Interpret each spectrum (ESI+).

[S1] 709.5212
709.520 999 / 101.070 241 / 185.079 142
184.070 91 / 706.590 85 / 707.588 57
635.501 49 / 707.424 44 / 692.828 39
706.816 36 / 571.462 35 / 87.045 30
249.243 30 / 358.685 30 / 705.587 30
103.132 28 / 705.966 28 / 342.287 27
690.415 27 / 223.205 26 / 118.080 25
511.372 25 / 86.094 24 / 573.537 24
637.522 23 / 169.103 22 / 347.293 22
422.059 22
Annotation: Low-mass fragments fit 101.070 C4H9N2O+, 87.045 C4H7O2+. Eluted at 13.7 min.

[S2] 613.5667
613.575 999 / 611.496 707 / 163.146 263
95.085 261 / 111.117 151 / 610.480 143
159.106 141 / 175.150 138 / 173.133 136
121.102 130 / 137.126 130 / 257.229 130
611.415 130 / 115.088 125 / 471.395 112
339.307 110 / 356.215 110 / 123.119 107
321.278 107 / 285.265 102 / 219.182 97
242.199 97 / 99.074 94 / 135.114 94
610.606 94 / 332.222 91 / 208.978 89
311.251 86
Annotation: Low-mass fragments fit 173.133 C13H17+, 121.102 C9H13+, 111.117 C8H15+. Eluted at 13.7 min.

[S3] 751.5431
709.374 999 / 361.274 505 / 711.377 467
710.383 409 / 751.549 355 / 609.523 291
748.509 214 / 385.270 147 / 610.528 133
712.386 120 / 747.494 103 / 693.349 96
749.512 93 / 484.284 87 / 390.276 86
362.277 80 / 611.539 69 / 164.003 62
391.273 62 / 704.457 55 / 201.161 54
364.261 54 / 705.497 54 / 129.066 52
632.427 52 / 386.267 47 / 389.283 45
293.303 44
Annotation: Tentative composition C43H77NO7P+. What was isolated is the M+1 isotope of that ion. Eluted at 14.0 min.

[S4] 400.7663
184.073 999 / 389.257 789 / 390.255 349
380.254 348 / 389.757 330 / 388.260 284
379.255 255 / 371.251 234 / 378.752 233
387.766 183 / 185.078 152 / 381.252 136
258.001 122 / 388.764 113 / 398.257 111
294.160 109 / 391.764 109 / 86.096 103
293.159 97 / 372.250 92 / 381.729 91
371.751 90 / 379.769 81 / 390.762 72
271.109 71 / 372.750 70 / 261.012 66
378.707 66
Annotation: Low-mass fragments fit 86.096 C5H12N+. Eluted at 14.7 min.

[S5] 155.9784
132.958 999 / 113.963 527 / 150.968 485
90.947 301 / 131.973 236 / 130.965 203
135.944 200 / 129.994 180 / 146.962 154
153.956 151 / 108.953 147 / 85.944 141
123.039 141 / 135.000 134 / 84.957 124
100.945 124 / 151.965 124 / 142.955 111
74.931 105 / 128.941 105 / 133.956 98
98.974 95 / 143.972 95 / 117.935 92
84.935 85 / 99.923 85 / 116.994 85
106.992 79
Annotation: Reads as inorganic or metal-containing ion. This scan alone may not settle the call. Eluted at 15.0 min.

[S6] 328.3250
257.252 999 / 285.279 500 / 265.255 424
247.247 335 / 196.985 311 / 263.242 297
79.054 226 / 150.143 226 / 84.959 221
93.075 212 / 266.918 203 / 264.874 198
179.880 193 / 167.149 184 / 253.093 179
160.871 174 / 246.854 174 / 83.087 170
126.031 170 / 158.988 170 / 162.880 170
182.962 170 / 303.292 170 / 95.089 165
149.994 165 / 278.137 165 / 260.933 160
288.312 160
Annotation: Low-mass fragments fit 79.054 C6H7+. Eluted at 15.0 min.

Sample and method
Source: Mus musculus
Acquired on: maXis
Preparation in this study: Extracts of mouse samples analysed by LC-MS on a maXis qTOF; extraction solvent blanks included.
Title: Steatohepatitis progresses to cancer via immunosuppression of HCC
Keywords: HCC, NAFLD, NASH
Accession: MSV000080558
